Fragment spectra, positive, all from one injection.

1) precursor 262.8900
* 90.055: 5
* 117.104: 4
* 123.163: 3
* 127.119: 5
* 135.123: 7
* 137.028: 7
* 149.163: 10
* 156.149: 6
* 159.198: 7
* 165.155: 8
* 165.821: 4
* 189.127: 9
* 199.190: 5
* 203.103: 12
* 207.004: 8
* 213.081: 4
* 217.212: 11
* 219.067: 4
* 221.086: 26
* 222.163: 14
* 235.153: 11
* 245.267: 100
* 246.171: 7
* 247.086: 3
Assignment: Likely inorganic or metal-containing ion. A better scan would help confirm this. Estimated probability 0.76. Retention 0.7 min.

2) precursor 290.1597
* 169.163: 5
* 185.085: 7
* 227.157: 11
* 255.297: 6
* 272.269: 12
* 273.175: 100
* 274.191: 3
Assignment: Ion formula C13H24NO6+; adduct and structure open. A better scan would help confirm this. Some main peaks are unassigned, so the spectrum may be mixed. Retention 0.7 min.

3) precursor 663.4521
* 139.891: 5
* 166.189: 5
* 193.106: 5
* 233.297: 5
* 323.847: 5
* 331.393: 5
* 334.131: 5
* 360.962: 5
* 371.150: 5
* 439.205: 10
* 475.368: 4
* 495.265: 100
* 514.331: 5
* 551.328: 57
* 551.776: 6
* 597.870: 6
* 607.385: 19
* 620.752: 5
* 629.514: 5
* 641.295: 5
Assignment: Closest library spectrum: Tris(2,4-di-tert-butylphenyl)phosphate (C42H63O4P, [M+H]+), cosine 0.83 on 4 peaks; too weak to name it. Retention 0.9 min.

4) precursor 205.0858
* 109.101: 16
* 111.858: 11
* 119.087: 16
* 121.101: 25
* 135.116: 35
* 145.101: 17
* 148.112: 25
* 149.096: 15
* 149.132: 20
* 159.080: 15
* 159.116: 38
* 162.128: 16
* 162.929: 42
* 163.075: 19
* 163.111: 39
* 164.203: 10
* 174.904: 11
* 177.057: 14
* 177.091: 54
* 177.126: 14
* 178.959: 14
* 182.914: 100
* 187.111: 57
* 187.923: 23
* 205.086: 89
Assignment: Tentative composition C12H13O3+. This ion alone may not settle the call. Retention 0.9 min.

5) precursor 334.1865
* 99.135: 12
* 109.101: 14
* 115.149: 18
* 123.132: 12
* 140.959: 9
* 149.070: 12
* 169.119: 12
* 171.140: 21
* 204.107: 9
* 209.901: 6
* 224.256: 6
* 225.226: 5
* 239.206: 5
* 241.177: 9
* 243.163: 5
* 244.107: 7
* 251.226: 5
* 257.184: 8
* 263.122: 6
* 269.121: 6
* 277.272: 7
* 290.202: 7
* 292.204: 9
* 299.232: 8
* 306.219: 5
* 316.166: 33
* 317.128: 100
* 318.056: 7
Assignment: Low-mass fragments fit 115.149 C8H19+, 109.101 C8H13+. Retention 1.4 min.

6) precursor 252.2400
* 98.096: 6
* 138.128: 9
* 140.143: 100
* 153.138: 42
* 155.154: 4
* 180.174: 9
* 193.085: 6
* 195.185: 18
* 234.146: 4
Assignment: Not annotated. Retention 1.6 min.

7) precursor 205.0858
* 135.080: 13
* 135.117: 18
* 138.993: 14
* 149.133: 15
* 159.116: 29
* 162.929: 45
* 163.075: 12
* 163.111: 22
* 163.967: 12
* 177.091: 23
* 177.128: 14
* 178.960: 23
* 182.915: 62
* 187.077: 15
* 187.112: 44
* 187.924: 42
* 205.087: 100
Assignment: Tentative composition C12H13O3+. This ion alone may not settle the call. Retention 1.9 min.

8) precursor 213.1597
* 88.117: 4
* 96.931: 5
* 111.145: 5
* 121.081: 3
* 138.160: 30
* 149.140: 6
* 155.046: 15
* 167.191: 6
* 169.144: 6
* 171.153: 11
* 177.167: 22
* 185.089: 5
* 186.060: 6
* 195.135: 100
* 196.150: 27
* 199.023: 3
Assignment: Tentative composition C11H21N2O2+. Some main peaks are unassigned, so the spectrum may be mixed. Retention 2.0 min.

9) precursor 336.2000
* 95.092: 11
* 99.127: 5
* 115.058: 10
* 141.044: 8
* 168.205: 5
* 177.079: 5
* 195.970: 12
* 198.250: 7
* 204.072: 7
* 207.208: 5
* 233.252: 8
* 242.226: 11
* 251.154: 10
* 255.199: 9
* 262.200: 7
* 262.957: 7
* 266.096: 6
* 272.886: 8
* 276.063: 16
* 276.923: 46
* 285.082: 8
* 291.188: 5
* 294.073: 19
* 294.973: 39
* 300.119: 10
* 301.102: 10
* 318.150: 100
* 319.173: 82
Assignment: Losses from the precursor: NH3 to 319.173. Retention 2.0 min.

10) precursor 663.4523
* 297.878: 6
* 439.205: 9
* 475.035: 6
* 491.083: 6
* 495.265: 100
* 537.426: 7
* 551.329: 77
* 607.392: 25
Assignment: [M+H]+ of C42H63O4P, probably Tris(2,4-di-tert-butylphenyl)phosphate, CC(C)(C)c1ccc(OP(=O)(Oc2ccc(C(C)(C)C)cc2C(C)(C)C)Oc2ccc(C(C)(C)C)cc2C(C)(C)C)c(C(C)(C)C)c1. Class: Organic phosphoric acids and derivatives. Estimated probability 0.80. Retention 2.1 min.
Chance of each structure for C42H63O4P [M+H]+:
- Tris(2,4-di-tert-butylphenyl)phosphate, CC(C)(C)c1ccc(OP(=O)(Oc2ccc(C(C)(C)C)cc2C(C)(C)C)Oc2ccc(C(C)(C)C)cc2C(C)(C)C)c(C(C)(C)C)c1 0.80
- tris(3,5-ditert-butylphenyl) phosphate, CC(C)(C)c1cc(OP(=O)(Oc2cc(C(C)(C)C)cc(C(C)(C)C)c2)Oc2cc(C(C)(C)C)cc(C(C)(C)C)c2)cc(C(C)(C)C)c1 0.04
- something else 0.16

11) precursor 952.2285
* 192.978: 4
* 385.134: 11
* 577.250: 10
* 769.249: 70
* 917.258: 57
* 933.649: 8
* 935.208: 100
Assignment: Tentative composition C48H42NO20+. A better scan would help confirm this. Retention 3.1 min.

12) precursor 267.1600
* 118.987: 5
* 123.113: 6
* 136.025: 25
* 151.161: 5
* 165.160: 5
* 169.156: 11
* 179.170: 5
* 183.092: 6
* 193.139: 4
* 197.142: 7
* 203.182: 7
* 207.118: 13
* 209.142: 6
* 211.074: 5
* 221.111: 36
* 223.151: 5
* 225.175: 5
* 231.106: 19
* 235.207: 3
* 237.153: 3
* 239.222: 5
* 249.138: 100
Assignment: Tentative composition C15H23O4+. A better scan would help confirm this. Some main peaks are unassigned, so the spectrum may be mixed. Retention 3.1 min.

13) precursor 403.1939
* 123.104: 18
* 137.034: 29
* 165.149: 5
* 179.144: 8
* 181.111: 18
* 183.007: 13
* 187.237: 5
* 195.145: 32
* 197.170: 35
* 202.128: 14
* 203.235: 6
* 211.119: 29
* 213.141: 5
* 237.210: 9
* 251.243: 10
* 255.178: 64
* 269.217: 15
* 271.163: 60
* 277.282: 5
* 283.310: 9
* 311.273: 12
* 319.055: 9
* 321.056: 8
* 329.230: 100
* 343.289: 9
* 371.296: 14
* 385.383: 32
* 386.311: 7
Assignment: Tentative composition C17H32NaO9+. A better scan would help confirm this. Some main peaks are unassigned, so the spectrum may be mixed. Retention 3.5 min.

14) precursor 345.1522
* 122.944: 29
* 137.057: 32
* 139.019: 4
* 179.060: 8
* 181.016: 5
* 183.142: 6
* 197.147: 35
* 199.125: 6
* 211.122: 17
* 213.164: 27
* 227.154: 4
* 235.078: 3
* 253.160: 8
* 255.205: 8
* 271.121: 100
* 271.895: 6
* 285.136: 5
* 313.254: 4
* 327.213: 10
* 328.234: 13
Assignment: Tentative composition C14H26NaO8+. A better scan would help confirm this. Some main peaks are unassigned, so the spectrum may be mixed. Retention 3.5 min.

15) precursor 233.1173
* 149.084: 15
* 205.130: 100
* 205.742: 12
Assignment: Ion formula C14H17O3+; adduct and structure open. A better scan would help confirm this. Some main peaks are unassigned, so the spectrum may be mixed. Retention 4.1 min.

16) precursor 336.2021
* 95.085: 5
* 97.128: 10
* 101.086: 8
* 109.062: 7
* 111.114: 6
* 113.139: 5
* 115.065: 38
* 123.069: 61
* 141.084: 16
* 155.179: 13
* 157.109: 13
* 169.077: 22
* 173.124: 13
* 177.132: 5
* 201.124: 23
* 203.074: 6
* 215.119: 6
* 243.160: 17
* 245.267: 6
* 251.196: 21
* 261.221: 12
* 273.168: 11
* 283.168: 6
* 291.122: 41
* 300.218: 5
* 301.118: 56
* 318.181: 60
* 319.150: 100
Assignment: Low-mass fragments fit 155.179 C11H23+, 95.085 C7H11+. Retention 4.3 min.

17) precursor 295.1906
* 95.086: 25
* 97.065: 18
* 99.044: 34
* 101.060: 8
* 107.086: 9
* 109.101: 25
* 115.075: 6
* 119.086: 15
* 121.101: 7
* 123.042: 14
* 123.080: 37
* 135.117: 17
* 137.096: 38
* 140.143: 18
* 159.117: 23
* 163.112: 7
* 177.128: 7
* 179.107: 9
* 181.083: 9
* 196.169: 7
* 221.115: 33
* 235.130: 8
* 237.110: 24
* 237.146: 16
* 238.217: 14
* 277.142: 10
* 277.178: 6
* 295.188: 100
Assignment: Fragments: 159.117 C12H15+, 137.096 C9H13O+, 123.080 C8H11O+, 109.101 C8H13+, 99.044 C5H7O2+, 95.086 C7H11+. C17H27O4+; most likely C17H26O4 as [M+H]+. No structure assigned. Estimated probability 0.73. Retention 4.8 min.

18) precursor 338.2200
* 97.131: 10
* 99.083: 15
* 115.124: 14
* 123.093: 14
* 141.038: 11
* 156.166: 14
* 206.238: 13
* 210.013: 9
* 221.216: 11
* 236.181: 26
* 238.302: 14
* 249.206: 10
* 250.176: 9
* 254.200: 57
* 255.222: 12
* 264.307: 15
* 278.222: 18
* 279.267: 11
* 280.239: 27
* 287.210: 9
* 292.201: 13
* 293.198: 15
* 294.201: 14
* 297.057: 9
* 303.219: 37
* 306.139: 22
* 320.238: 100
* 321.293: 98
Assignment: Losses from the precursor: CH3NO to 293.198. Low-mass fragments fit 123.093 C7H11N2+. Retention 4.9 min.

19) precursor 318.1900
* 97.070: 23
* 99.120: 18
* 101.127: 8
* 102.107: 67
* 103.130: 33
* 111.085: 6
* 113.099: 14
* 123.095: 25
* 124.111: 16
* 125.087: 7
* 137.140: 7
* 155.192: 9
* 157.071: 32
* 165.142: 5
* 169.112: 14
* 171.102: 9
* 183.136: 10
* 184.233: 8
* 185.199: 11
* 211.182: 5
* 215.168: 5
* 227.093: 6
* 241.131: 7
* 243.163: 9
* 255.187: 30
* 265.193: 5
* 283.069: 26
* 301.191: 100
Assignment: Tentative composition C15H28NO6+. A better scan would help confirm this. Some main peaks are unassigned, so the spectrum may be mixed. Retention 5.0 min.

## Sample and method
Species: Homo sapiens
MS platform: LTQ Orbitrap Velos
Preparation in this study: MPLEx chloroform/methanol extraction; lipid (organic) phase analysed by LC-MS/MS on LTQ Orbitrap Velos, positive mode, HSS T3 column.
Time: 36 h
Extract: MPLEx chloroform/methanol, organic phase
Material: primary human airway epithelial cells
Method: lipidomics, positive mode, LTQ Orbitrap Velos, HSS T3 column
Treatment: mock infection
Data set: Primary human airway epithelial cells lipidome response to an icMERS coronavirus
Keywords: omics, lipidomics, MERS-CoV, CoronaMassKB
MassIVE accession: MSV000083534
